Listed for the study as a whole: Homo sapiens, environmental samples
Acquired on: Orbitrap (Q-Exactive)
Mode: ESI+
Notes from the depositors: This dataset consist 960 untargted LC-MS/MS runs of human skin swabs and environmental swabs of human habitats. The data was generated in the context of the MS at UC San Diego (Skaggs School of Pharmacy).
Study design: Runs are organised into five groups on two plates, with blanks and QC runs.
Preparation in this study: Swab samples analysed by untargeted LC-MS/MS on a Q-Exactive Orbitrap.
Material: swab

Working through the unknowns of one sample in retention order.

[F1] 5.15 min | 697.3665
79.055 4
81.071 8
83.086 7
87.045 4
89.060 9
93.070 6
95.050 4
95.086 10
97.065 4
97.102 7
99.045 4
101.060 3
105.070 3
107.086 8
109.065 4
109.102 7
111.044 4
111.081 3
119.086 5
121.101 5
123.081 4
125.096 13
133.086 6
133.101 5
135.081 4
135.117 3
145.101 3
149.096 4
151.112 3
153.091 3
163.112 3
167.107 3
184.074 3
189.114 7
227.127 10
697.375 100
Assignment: Candidate ion formulas, none certain: C32H57O16+ (score 0.20, explains 95%). By mass alone: 151.112 C10H15O+, 145.101 C11H13+, 135.117 C10H15+, 133.101 C10H13+, 133.086 C6H13O3+, 119.086 C9H11+, 111.081 C7H11O+, 111.044 C6H7O2+, 109.102 C8H13+, 109.065 C7H9O+, 107.086 C8H11+, 105.070 C8H9+, 101.060 C5H9O2+, 99.045 C5H7O2+, 97.102 C7H13+, 97.065 C6H9O+, 95.086 C7H11+, 95.050 C6H7O+, 93.070 C7H9+, 89.060 C4H9O2+, 87.045 C4H7O2+, 83.086 C6H11+, 81.071 C6H9+, 79.055 C6H7+.

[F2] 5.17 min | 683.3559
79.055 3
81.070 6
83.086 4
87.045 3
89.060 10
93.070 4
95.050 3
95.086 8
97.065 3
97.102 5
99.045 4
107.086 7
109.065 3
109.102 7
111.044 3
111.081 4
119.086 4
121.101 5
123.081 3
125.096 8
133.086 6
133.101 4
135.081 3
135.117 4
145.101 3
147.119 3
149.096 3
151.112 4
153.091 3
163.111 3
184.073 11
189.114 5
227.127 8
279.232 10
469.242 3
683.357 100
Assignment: By mass alone: 145.101 C11H13+, 135.117 C10H15+, 133.101 C10H13+, 133.086 C6H13O3+, 119.086 C9H11+, 111.081 C7H11O+, 111.044 C6H7O2+, 109.102 C8H13+, 109.065 C7H9O+, 107.086 C8H11+, 99.045 C5H7O2+, 97.102 C7H13+, 97.065 C6H9O+, 95.086 C7H11+, 95.050 C6H7O+, 93.070 C7H9+, 89.060 C4H9O2+, 87.045 C4H7O2+, 83.086 C6H11+, 81.070 C6H9+, 79.055 C6H7+.

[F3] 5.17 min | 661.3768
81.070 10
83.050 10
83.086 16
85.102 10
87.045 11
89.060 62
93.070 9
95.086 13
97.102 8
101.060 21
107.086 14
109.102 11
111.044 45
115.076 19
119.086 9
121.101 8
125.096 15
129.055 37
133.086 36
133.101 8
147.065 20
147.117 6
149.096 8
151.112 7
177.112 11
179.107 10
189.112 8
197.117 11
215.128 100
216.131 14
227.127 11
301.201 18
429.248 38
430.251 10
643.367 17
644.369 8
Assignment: Ion formula probably C33H57O13+. Another ion of the same compound would help confirm this. Confidence 0.74.
Peak assignments: 643.367: C33H55O12+ loss of H2O | 429.248: C22H37O8+ | 301.201: C16H29O5+ | 215.128: C11H19O4+ | 197.117: C11H17O3+ | 189.112: C9H17O4+ | 179.107: C11H15O2+ | 177.112: C8H17O4+ | 151.112: C10H15O+ | 147.117: C11H15+ | 147.065: C6H11O4+ | 133.101: C10H13+ | 133.086: C6H13O3+ | 129.055: C6H9O3+ | 119.086: C9H11+ | 115.076: C6H11O2+ | 111.044: C6H7O2+ | 109.102: C8H13+ | 107.086: C8H11+ | 101.060: C5H9O2+ | 97.102: C7H13+ | 95.086: C7H11+ | 93.070: C7H9+ | 89.060: C4H9O2+ | 87.045: C4H7O2+ | 85.102: C6H13+ | 83.086: C6H11+ | 83.050: C5H7O+ | 81.070: C6H9+

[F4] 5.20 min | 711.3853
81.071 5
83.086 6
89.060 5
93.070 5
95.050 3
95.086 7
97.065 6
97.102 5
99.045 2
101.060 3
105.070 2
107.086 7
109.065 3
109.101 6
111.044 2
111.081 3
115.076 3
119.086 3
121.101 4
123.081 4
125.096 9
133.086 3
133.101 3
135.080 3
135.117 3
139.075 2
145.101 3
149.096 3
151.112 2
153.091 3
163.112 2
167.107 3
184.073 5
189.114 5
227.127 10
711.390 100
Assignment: Candidate ion formulas, none certain: C39H55N2O10+ (score 0.15, explains 100%). By mass alone: 151.112 C10H15O+, 145.101 C11H13+, 135.117 C10H15+, 133.101 C10H13+, 133.086 C6H13O3+, 119.086 C9H11+, 115.076 C6H11O2+, 111.081 C7H11O+, 111.044 C6H7O2+, 109.101 C8H13+, 109.065 C7H9O+, 107.086 C8H11+, 105.070 C8H9+, 101.060 C5H9O2+, 99.045 C5H7O2+, 97.102 C7H13+, 97.065 C6H9O+, 95.086 C7H11+, 95.050 C6H7O+, 93.070 C7H9+, 89.060 C4H9O2+, 83.086 C6H11+, 81.071 C6H9+.

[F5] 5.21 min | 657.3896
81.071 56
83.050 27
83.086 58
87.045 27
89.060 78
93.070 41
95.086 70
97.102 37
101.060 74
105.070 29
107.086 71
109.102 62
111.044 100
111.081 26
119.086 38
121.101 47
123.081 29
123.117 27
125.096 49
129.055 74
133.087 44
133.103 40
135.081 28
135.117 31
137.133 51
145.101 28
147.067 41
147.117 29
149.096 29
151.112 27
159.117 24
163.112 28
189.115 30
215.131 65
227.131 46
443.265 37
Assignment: By mass alone: 163.112 C11H15O+, 159.117 C12H15+, 147.117 C11H15+, 145.101 C11H13+, 137.133 C10H17+, 135.117 C10H15+, 129.055 C6H9O3+, 123.117 C9H15+, 119.086 C9H11+, 111.081 C7H11O+, 111.044 C6H7O2+, 109.102 C8H13+, 107.086 C8H11+, 105.070 C8H9+, 101.060 C5H9O2+, 97.102 C7H13+, 95.086 C7H11+, 93.070 C7H9+, 89.060 C4H9O2+, 87.045 C4H7O2+, 83.086 C6H11+, 83.050 C5H7O+, 81.071 C6H9+.

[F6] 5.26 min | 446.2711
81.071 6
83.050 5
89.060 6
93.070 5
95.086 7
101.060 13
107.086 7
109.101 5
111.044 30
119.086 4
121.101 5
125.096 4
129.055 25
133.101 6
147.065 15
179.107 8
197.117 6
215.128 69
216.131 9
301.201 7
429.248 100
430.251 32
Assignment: By mass alone: 133.101 C10H13+, 129.055 C6H9O3+, 111.044 C6H7O2+, 109.101 C8H13+, 107.086 C8H11+, 101.060 C5H9O2+, 95.086 C7H11+, 93.070 C7H9+, 89.060 C4H9O2+, 81.071 C6H9+.

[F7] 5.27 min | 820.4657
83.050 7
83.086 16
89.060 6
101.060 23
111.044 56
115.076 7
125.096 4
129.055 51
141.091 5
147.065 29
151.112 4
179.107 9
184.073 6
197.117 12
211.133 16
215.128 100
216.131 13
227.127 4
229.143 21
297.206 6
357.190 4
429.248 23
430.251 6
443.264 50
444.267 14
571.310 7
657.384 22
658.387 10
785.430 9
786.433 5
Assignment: Ion formula probably C40H70NO16+. Confidence 0.60.
Peak assignments: 785.430: C40H65O15+ loss of H2O + NH3 | 657.384: C34H57O12+ | 571.310: C29H47O11+ | 443.264: C23H39O8+ | 429.248: C22H37O8+ | 357.190: C18H29O7+ | 297.206: C17H29O4+ | 229.143: C12H21O4+ | 227.127: C12H19O4+ | 215.128: C11H19O4+ | 211.133: C12H19O3+ | 197.117: C11H17O3+ | 179.107: C11H15O2+ | 151.112: C10H15O+ | 147.065: C6H11O4+ | 141.091: C8H13O2+ | 129.055: C6H9O3+ | 115.076: C6H11O2+ | 111.044: C6H7O2+ | 101.060: C5H9O2+ | 89.060: C4H9O2+ | 83.086: C6H11+ | 83.050: C5H7O+

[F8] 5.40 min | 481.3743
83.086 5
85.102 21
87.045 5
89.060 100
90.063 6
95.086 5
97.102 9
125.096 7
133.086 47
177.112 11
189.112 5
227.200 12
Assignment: Composition C25H53O8+; not identified further. Likely class: Organooxygen compounds. This scan alone may not settle the call. Confidence 0.95.
Peak assignments: 227.200: C14H27O2+ | 189.112: C9H17O4+ | 177.112: C8H17O4+ | 133.086: C6H13O3+ | 97.102: C7H13+ | 95.086: C7H11+ | 89.060: C4H9O2+ | 87.045: C4H7O2+ | 85.102: C6H13+ | 83.086: C6H11+

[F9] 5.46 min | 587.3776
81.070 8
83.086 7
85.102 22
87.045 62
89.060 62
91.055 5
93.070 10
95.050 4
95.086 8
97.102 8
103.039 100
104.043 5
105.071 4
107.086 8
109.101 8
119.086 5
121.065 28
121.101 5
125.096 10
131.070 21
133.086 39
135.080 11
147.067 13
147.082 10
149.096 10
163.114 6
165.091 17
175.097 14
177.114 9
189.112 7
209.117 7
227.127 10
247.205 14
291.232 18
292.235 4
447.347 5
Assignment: Tentatively CCCCCCCCCc1ccc(OCCOCCOCCOCCOCCOCCOCCOCC(=O)O)cc1 (C31H54O10, [M+H]+). Confidence 0.70.
Ranked candidates for C31H54O10 [M+H]+: CCCCCCCCCc1ccc(OCCOCCOCCOCCOCCOCCOCCOCC(=O)O)cc1 70% | other 30%
Peak assignments: 447.347: C28H47O4+ | 291.232: C19H31O2+ | 247.205: C17H27O+ | 227.127: C12H19O4+ | 209.117: C12H17O3+ | 189.112: C9H17O4+ | 175.097: C8H15O4+ | 165.091: C10H13O2+ | 133.086: C6H13O3+ | 131.070: C6H11O3+ | 121.065: C8H9O+ | 119.086: C9H11+ | 109.101: C8H13+ | 107.086: C8H11+ | 103.039: C4H7O3+ | 97.102: C7H13+ | 95.086: C7H11+ | 95.050: C6H7O+ | 93.070: C7H9+ | 91.055: C7H7+ | 89.060: C4H9O2+ | 87.045: C4H7O2+ | 85.102: C6H13+ | 83.086: C6H11+ | 81.070: C6H9+

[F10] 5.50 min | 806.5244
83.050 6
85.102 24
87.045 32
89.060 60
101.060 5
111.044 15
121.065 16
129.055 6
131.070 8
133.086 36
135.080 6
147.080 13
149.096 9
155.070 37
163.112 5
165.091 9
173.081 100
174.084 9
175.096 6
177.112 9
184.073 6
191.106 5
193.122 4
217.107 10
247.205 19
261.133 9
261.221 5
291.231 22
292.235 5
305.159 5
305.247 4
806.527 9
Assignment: By mass alone: 133.086 C6H13O3+, 131.070 C6H11O3+, 121.065 C8H9O+, 111.044 C6H7O2+, 89.060 C4H9O2+, 87.045 C4H7O2+, 85.102 C6H13+, 83.050 C5H7O+.

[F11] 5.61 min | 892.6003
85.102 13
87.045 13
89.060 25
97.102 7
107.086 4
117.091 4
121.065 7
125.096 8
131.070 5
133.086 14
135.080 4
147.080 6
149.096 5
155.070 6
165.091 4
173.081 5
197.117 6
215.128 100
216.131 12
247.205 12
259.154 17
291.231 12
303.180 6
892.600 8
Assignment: By mass alone: 133.086 C6H13O3+, 121.065 C8H9O+, 97.102 C7H13+, 89.060 C4H9O2+, 87.045 C4H7O2+, 85.102 C6H13+.

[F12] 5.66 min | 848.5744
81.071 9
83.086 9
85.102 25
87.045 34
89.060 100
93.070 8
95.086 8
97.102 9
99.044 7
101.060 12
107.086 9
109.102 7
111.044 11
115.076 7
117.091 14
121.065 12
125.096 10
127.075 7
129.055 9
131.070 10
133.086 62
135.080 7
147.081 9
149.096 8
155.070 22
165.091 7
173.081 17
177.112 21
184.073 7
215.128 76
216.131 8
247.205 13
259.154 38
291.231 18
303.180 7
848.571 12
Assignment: By mass alone: 133.086 C6H13O3+, 131.070 C6H11O3+, 129.055 C6H9O3+, 127.075 C7H11O2+, 121.065 C8H9O+, 117.091 C6H13O2+, 115.076 C6H11O2+, 111.044 C6H7O2+, 109.102 C8H13+, 107.086 C8H11+, 101.060 C5H9O2+, 99.044 C5H7O2+, 97.102 C7H13+, 95.086 C7H11+, 93.070 C7H9+, 89.060 C4H9O2+, 87.045 C4H7O2+, 85.102 C6H13+, 83.086 C6H11+, 81.071 C6H9+.

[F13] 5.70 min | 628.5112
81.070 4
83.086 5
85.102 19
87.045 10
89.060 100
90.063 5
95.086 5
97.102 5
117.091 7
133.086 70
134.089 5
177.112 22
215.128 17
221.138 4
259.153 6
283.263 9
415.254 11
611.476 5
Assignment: By mass alone: 133.086 C6H13O3+, 117.091 C6H13O2+, 89.060 C4H9O2+, 87.045 C4H7O2+, 85.102 C6H13+.

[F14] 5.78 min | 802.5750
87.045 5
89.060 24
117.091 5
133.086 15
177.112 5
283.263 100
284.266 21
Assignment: By mass alone: 133.086 C6H13O3+, 89.060 C4H9O2+, 87.045 C4H7O2+.

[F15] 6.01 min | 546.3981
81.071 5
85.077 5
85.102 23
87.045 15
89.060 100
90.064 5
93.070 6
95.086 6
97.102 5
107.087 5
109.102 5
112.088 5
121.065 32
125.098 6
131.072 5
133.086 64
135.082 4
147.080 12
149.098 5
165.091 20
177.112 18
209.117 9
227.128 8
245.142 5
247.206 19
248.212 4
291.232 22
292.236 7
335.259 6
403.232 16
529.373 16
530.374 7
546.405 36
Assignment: Tentatively CCCCCCCCCc1ccc(OCCOCCOCCOCCOCCOCCOCCO)cc1 or a related isomer (C29H52O8, [M+NH4]+). Likely class: Benzene and substituted derivatives. Confidence 0.52.
Ranked candidates for C29H52O8 [M+NH4]+: CCCCCCCCCc1ccc(OCCOCCOCCOCCOCCOCCOCCO)cc1 22% | CCCCCCC(C)(C)c1ccc(OCCOCCOCCOCCOCCOCCOCCO)cc1 18% | other 60%
Peak assignments: 546.405: C29H56NO8+ (precursor) | 529.373: C29H53O8+ loss of NH3 | 403.232: C20H35O8+ | 291.232: C19H31O2+ | 247.206: C17H27O+ | 227.128: C12H19O4+ | 209.117: C12H17O3+ | 165.091: C10H13O2+ | 147.080: C10H11O+ | 121.065: C8H9O+ | 95.086: C7H11+ | 93.070: C7H9+ | 87.045: C4H7O2+ | 85.102: C6H13+

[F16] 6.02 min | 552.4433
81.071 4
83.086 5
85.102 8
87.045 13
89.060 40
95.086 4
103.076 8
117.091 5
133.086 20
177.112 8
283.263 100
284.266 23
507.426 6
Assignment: By mass alone: 133.086 C6H13O3+, 117.091 C6H13O2+, 103.076 C5H11O2+, 89.060 C4H9O2+, 87.045 C4H7O2+, 85.102 C6H13+.
